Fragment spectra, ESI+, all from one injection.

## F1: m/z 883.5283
267.1536 1
283.0740 1
285.1972 1
339.3300 5
341.3031 4 C21H41O3+
359.2980 1
447.2737 1
510.1055 1
521.3525 2
545.2445 2
557.7840 2
559.5985 1
601.4902 2
621.5812 1
623.5281 100
624.7225 2
641.6365 4
698.5346 2
703.5565 1
820.4832 1
840.6176 1
847.6329 2
865.5985 12
866.5842 2
Assignment: Likely formula C47H79O13P ([M+H]+, ion C47H80O13P+). Likely class: Glycerophospholipids. This scan alone may not settle the call. Estimated probability 0.80. tR 23.6 min.

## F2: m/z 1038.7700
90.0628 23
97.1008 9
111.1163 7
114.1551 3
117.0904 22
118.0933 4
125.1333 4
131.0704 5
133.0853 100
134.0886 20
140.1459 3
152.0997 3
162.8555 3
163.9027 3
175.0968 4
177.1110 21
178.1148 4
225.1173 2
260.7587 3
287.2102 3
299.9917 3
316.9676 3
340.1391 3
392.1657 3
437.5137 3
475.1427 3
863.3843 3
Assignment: Best ion formula, uncertain: C52H110NO18+. The selected precursor is its M+2 isotope peak. Estimated probability 0.64. tR 24.2 min.

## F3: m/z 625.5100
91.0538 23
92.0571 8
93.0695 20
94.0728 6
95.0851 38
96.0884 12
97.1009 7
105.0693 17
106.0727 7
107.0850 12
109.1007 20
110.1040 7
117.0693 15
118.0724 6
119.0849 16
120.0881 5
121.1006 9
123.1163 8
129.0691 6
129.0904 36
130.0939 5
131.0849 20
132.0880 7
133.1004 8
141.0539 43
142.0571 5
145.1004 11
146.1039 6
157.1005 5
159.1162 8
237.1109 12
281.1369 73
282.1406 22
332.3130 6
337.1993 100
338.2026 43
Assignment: Small ions: 159.1162 C12H15+, 157.1005 C12H13+, 145.1004 C11H13+, 141.0539 C7H9O3+, 133.1004 C10H13+, 131.0849 C10H11+, 129.0904 C7H13O2+, 129.0691 C10H9+, 123.1163 C9H15+, 121.1006 C9H13+, 119.0849 C9H11+, 117.0693 C9H9+, 109.1007 C8H13+, 107.0850 C8H11+, 105.0693 C8H9+, 97.1009 C7H13+, 95.0851 C7H11+, 93.0695 C7H9+, 91.0538 C7H7+. Commonly read as 91.0538 (benzyl or tropylium), though other structures fit. Ranked ion formulas (unconfirmed): C36H69N2O6+, score 0.21. tR 24.0 min.

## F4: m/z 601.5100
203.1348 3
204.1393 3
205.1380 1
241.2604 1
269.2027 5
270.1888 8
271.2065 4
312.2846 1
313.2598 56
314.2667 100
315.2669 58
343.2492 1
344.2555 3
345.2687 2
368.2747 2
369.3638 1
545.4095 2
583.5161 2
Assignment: Ranked ion formulas (unconfirmed): C34H69N2O6+, score 0.10. tR 24.3 min.

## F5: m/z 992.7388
97.1008 9 C7H13+
99.1169 2
111.1162 7 C8H15+
115.0745 2
117.0904 18 C6H13O2+
125.1316 2
126.0689 1
131.0696 7 C6H11O3+
133.0852 100 C6H13O3+
135.1004 2
175.0957 4
177.1111 20 C8H17O4+
187.9253 1
251.8917 1
392.8012 1
524.3900 1
546.0958 1
616.8651 1
618.9971 1
Assignment: Likely formula C50H102O17 ([M+NH4]+, ion C50H106NO17+). Estimated probability 0.90. tR 24.3 min.
Candidates for C50H102O17 [M+NH4]+, with the chance of each: CCCCCCCCCCCCCCCCCCOCCOCCOCCOCCOCCOCCOCCOCCOCCOCCOCCOCCOCCOCCOCCOCCO, p=0.50; CC(C)CCCCCCCCCCCCCCCOCCOCCOCCOCCOCCOCCOCCOCCOCCOCCOCCOCCOCCOCCOCCOCCO, p=0.05; other, p=0.45

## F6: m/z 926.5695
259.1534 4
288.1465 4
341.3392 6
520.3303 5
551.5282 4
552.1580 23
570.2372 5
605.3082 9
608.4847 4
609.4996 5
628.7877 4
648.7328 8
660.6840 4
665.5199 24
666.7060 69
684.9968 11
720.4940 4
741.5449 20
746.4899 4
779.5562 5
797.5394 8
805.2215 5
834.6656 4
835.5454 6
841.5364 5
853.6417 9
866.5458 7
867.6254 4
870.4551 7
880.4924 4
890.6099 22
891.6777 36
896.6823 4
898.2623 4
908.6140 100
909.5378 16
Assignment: Best ion formula, uncertain: C49H85NO13P+. This scan alone may not settle the call. Some main peaks are unassigned, so the spectrum may be mixed. tR 24.1 min.

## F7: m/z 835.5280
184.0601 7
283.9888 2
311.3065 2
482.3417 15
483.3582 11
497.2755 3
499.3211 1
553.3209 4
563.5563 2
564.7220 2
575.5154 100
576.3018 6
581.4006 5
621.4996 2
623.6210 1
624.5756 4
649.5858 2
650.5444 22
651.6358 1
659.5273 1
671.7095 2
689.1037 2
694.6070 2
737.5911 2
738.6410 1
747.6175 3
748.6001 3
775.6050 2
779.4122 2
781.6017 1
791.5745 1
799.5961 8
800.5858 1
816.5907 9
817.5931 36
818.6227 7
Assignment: Best ion formula, uncertain: C48H76NaO10+. Estimated probability 0.55. tR 24.2 min.

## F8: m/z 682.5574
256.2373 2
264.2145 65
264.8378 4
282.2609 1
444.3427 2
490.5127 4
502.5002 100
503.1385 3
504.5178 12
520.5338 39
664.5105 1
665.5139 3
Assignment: Best ion formula, uncertain: C40H76NO7+. This scan alone may not settle the call. tR 23.8 min.

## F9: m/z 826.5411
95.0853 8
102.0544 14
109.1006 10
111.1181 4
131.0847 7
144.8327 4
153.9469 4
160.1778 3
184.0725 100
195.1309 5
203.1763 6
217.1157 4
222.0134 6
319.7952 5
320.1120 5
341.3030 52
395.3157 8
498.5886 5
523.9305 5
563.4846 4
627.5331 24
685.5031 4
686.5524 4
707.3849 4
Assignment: Small ions: 131.0847 C10H11+, 109.1006 C8H13+, 102.0544 C4H8NO2+, 95.0853 C7H11+. tR 23.9 min.

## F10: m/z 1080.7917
97.1007 12 C7H13+
99.1167 2
108.0915 2
111.1165 6 C8H15+
113.0593 3
115.0747 3
117.0904 24 C6H13O2+
125.1316 3
131.0695 9 C6H11O3+
133.0852 100 C6H13O3+
133.9037 2
175.0952 4 C8H15O4+
177.1111 20 C8H17O4+
199.0759 2
263.1490 2
277.9431 2
360.3399 2
396.1056 2
397.3695 2
575.0589 2
635.5905 2
814.2124 2
899.5604 2
924.4049 2
1036.2437 2
1053.9991 2
Assignment: Likely formula C54H110O19 ([M+NH4]+, ion C54H114NO19+). Likely class: Organooxygen compounds. Estimated probability 0.88. tR 23.9 min.
Candidates for C54H110O19 [M+NH4]+, with the chance of each: CCCCCCCCCCCCCCCCCCOCCOCCOCCOCCOCCOCCOCCOCCOCCOCCOCCOCCOCCOCCOCCOCCOCCOCCO, p=0.50; other, p=0.50

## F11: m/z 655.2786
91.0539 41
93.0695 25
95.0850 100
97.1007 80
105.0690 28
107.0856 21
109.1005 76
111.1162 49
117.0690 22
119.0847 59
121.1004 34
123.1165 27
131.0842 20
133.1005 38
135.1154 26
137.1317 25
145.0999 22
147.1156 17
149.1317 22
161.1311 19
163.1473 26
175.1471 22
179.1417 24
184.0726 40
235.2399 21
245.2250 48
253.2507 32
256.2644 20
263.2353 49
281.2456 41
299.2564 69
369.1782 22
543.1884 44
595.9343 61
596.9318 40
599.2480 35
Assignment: Ranked ion formulas (unconfirmed): C28H47O17+, score 0.62. Top candidate: [M+H]+ of C28H46O17. Assuming C28H47O17+: main product ions: 543.1884 C21H35O16+, 299.2564 C18H35O3+, 281.2456 C18H33O2+, 263.2353 C18H31O+, 253.2507 C17H33O+, 245.2250 C18H29+, 179.1417 C12H19O+, 175.1471 C13H19+, 163.1473 C12H19+, 161.1311 C12H17+, 149.1317 C11H17+, 147.1156 C11H15+, 145.0999 C11H13+, 137.1317 C10H17+, 135.1154 C10H15+, 133.1005 C10H13+, 131.0842 C10H11+, 123.1165 C9H15+, 121.1004 C9H13+, 119.0847 C9H11+, 117.0690 C9H9+, 111.1162 C8H15+, 109.1005 C8H13+, 107.0856 C8H11+, 105.0690 C8H9+, 97.1007 C7H13+, 95.0850 C7H11+, 93.0695 C7H9+, 91.0539 C7H7+. tR 23.8 min.

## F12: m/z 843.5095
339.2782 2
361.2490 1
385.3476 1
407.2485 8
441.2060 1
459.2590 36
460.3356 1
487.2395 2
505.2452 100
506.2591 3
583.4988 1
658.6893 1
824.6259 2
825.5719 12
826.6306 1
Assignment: Best ion formula, uncertain: C46H77NaO10P+. This scan alone may not settle the call. tR 23.7 min.

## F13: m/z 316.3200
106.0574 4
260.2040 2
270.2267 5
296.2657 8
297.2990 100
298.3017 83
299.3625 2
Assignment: Best ion formula, uncertain: C19H42NO2+. This scan alone may not settle the call. Some main peaks are unassigned, so the spectrum may be mixed. tR 23.9 min.

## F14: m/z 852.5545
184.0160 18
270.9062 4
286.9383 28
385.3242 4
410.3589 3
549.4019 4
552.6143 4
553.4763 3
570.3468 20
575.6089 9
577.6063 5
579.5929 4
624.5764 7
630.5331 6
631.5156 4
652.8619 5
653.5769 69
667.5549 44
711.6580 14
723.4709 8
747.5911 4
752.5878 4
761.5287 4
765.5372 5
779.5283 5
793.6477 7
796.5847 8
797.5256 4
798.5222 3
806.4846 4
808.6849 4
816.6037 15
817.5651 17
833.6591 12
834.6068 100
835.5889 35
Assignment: Best ion formula, uncertain: C43H83NO13P+. Another ion of the same compound would help confirm this. Some main peaks are unassigned, so the spectrum may be mixed. tR 24.1 min.

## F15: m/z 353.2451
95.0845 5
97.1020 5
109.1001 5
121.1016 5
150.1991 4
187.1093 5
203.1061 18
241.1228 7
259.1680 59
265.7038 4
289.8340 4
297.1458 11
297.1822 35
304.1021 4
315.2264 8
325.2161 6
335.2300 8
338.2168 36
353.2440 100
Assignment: Neutral losses: C4H8 to 297.1822. Small ions: 109.1001 C8H13+, 95.0845 C7H11+. tR 24.3 min.

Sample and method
Source: Homo sapiens
Instrument: LTQ Orbitrap Velos
Study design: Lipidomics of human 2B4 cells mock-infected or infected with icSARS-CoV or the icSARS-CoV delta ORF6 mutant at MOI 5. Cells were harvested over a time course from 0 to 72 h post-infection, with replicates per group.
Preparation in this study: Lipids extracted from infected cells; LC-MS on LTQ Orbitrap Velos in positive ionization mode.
This injection: dose: MOI 5; method: lipidomics, positive ionization, LTQ Orbitrap Velos; treatment: icSARS-CoV infection; strain: 2B4; time: 48 h post-infection; material: cells
Title: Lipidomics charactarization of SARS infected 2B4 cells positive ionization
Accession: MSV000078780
